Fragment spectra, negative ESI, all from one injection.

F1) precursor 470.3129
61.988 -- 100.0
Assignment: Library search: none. No confident formula. Energy setting: 27.5.

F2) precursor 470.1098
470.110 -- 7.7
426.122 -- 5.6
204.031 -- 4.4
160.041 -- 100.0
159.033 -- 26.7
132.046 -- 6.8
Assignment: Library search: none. Candidate ion formulas, none certain: C23H20NO10- (score 0.66, explains 100%); C24H24NO5S2- (score 0.15, explains 100%). Top candidate: [M-H]- of C23H21NO10. If C23H20NO10-: fragments: 426.122 C22H20NO8-, 204.031 C10H6NO4-, 160.041 C9H6NO2-, 132.046 C8H6NO-. Energy setting: 27.5.

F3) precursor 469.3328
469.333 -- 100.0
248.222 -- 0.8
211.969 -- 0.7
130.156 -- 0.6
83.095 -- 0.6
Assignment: Ion formula probably C30H45O4-. Energy setting: 27.5.

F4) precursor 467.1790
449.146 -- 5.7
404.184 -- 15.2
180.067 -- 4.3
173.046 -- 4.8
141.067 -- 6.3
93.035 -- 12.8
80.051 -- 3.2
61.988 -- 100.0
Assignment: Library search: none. Candidate ion formulas, none certain: C20H27N4O9- (score 0.22, explains 97%). By mass alone: 141.067 C6H9N2O2-, 93.035 C6H5O-. Energy setting: 27.5.

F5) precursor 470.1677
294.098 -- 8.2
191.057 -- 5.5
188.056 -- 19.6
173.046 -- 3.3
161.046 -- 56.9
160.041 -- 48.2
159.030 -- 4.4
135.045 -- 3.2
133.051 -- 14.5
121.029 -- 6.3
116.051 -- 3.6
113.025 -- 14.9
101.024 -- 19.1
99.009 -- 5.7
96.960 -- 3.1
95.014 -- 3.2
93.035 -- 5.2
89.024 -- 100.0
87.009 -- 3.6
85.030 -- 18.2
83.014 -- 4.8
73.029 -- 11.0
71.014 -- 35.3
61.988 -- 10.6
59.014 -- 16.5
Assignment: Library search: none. Candidate ion formulas, none certain: C21H28NO11- (score 0.52, explains 100%); C22H32NO6S2- (score 0.11, explains 100%). If C21H28NO11-: assigned ions: 294.098 C14H16NO6-, 191.057 C7H11O6-, 188.056 C7H10NO5-, 161.046 C6H9O5-, 160.041 C9H6NO2-, 159.030 C6H7O5-, 133.051 C5H9O4-, 121.029 C7H5O2-, 113.025 C5H5O3-, 101.024 C4H5O3-, 99.009 C4H3O3-, 93.035 C6H5O-, 89.024 C3H5O3-, 85.030 C4H5O2-, 83.014 C4H3O2-, 73.029 C3H5O2-, 71.014 C3H3O2-, 59.014 C2H3O2-. Energy setting: 27.5.

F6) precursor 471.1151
411.151 -- 8.4
353.089 -- 8.6 (C16H17O9-)
191.056 -- 100.0 (C7H11O6-)
101.024 -- 4.6 (C4H5O3-)
89.024 -- 3.8
85.030 -- 9.9 (C4H5O2-)
73.030 -- 4.5 (C3H5O2-)
71.014 -- 8.3 (C3H3O2-)
59.014 -- 6.5 (C2H3O2-)
Assignment: Ion formula probably C20H23O13-. Energy setting: 27.5.

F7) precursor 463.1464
191.057 -- 4.4 (C7H11O6-)
117.019 -- 100.0 (C4H5O4-)
116.929 -- 10.2
99.009 -- 8.1 (C4H3O3-)
73.029 -- 60.1 (C3H5O2-)
Assignment: Ion formula probably C19H27O13-. Energy setting: 27.5.

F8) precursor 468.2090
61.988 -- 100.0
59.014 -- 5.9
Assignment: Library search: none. Candidate ion formulas, none certain: C19H34NO12- (score 0.87, explains 88%); C20H38NO7S2- (score 0.09, explains 94%). By mass alone: 59.014 C2H3O2-. Energy setting: 27.5.

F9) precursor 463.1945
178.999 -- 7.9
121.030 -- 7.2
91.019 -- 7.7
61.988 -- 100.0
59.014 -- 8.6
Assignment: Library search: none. Candidate ion formulas, none certain: C20H35N2O6S2- (score 0.15, explains 93%); C19H31N2O11- (score 0.09, explains 89%). By mass alone: 59.014 C2H3O2-. Energy setting: 27.5.

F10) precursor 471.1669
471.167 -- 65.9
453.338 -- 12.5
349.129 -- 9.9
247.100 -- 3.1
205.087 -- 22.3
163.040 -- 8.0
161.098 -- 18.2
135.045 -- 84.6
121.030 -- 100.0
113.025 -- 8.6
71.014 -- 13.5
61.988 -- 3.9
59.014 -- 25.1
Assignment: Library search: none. Candidate ion formulas, none certain: C25H27O9- (score 0.66, explains 85%); C26H23N4O5- (score 0.28, explains 88%). Top candidate: [M-H]- of C25H28O9. If C25H27O9-: peaks explained: 349.129 C18H21O7-, 205.087 C12H13O3-, 163.040 C9H7O3-, 161.098 C11H13O-, 135.045 C8H7O2-, 121.030 C7H5O2-, 113.025 C5H5O3-, 71.014 C3H3O2-, 59.014 C2H3O2-. Energy setting: 27.5.

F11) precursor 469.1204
235.083 -- 5.0 (C9H15O7-)
221.067 -- 5.1 (C8H13O7-)
179.056 -- 17.5 (C6H11O6-)
173.093 -- 7.9
173.009 -- 21.1 (C6H5O6-)
161.046 -- 9.0 (C6H9O5-)
145.014 -- 10.0 (C5H5O5-)
142.999 -- 16.7 (C5H3O5-)
131.035 -- 3.6
129.019 -- 5.9 (C5H5O4-)
119.035 -- 16.6 (C4H7O4-)
115.040 -- 4.5 (C5H7O3-)
115.004 -- 8.4 (C4H3O4-)
113.025 -- 16.7 (C5H5O3-)
112.988 -- 100.0 (C4HO4-)
111.009 -- 10.3 (C5H3O3-)
101.024 -- 22.9 (C4H5O3-)
99.009 -- 31.1 (C4H3O3-)
89.025 -- 44.4 (C3H5O3-)
87.009 -- 7.1 (C3H3O3-)
85.030 -- 27.0 (C4H5O2-)
83.014 -- 11.3 (C4H3O2-)
73.030 -- 7.5 (C3H5O2-)
72.993 -- 7.0 (C2HO3-)
71.014 -- 60.1 (C3H3O2-)
59.014 -- 62.8 (C2H3O2-)
57.035 -- 6.9 (C3H5O-)
55.019 -- 3.6
Assignment: Ion formula probably C17H25O15-. Energy setting: 27.5.

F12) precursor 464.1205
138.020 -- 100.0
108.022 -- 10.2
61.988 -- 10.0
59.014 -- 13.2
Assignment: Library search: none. Candidate ion formulas, none certain: C21H22NO11- (score 0.76, explains 100%). Top candidate: [M-H]- of C21H23NO11. If C21H22NO11-: main product ions: 138.020 C6H4NO3-, 59.014 C2H3O2-. Energy setting: 27.5.

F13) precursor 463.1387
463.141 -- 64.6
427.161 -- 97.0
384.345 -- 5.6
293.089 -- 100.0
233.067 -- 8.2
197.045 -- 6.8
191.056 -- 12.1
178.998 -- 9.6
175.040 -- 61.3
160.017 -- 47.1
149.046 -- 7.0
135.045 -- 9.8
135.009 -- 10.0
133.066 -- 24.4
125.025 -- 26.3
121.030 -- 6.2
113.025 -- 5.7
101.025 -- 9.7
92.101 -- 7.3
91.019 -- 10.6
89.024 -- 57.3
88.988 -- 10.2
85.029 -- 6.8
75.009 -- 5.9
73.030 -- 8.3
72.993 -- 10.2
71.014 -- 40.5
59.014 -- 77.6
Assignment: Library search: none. No confident formula. By mass alone: 125.025 C6H5O3-, 113.025 C5H5O3-, 101.025 C4H5O3-, 89.024 C3H5O3-, 85.029 C4H5O2-, 75.009 C2H3O3-, 73.030 C3H5O2-, 72.993 C2HO3-, 71.014 C3H3O2-, 59.014 C2H3O2-. Often a marker: 89.024 (lactate); isomers are possible. Energy setting: 27.5.

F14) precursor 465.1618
387.130 -- 19.4 (C17H23O10-)
225.077 -- 14.6 (C11H13O5-)
210.053 -- 9.5
207.067 -- 12.0 (C11H11O4-)
195.030 -- 8.7 (C9H7O5-)
192.043 -- 39.5 (C10H8O4-•)
179.056 -- 11.4 (C6H11O6-)
177.019 -- 100.0 (C9H5O4-)
161.045 -- 3.9
149.024 -- 15.5 (C8H5O3-)
119.035 -- 18.6 (C4H7O4-)
113.025 -- 11.4 (C5H5O3-)
101.024 -- 18.4 (C4H5O3-)
89.024 -- 43.2 (C3H5O3-)
87.009 -- 5.3 (C3H3O3-)
85.030 -- 10.0 (C4H5O2-)
71.014 -- 34.6 (C3H3O2-)
59.014 -- 73.0 (C2H3O2-)
58.006 -- 3.8
Assignment: Likely formula C18H28O11 ([M+HCOO]-, ion C19H29O13-). Energy setting: 27.5.

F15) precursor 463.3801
419.355 -- 9.1 (C27H47O3-)
403.359 -- 100.0 (C27H47O2-)
170.058 -- 15.4 (C8H10O4-•)
59.014 -- 56.1 (C2H3O2-)
Assignment: Ion formula probably C29H51O4-. Energy setting: 27.5.

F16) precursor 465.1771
343.140 -- 10.4 (C16H23O8-)
283.119 -- 16.8 (C14H19O6-)
241.108 -- 11.5 (C12H17O5-)
199.098 -- 31.9 (C10H15O4-)
181.087 -- 4.0 (C10H13O3-)
155.108 -- 63.2 (C9H15O2-)
137.097 -- 13.0 (C9H13O-)
135.045 -- 3.1
121.030 -- 100.0 (C7H5O2-)
101.025 -- 3.5
87.045 -- 14.6 (C4H7O2-)
85.030 -- 4.1 (C4H5O2-)
61.988 -- 8.9
59.014 -- 26.1 (C2H3O2-)
58.006 -- 3.1
Assignment: Ion formula probably C23H29O10-. Energy setting: 27.5.

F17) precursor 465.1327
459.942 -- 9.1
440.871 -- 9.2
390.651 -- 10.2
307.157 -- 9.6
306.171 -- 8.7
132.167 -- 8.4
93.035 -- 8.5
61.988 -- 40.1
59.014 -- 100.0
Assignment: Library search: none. Candidate ion formulas, none certain: C21H25N2O8S- (score 0.27, explains 68%). By mass alone: 93.035 C6H5O-, 59.014 C2H3O2-. Energy setting: 27.5.

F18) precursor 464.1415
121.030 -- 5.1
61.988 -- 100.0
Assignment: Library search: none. Candidate ion formulas, none certain: C18H26NO13- (score 0.80, explains 91%). Energy setting: 27.5.

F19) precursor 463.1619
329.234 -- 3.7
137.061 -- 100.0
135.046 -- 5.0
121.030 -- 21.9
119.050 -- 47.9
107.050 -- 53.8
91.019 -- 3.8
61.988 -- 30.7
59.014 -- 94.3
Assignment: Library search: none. Candidate ion formulas, none certain: C24H23N4O6- (score 0.59, explains 94%). If C24H23N4O6-: peaks explained: 137.061 C8H9O2-, 135.046 C8H7O2-, 121.030 C7H5O2-, 119.050 C8H7O-, 107.050 C7H7O-, 59.014 C2H3O2-. Energy setting: 27.5.

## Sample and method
Organism listed for the study: Prunus persica
Acquired on: Q Exactive
Data set: Reference metabolome of Prunus persica, several tissues, redundant spectra removed
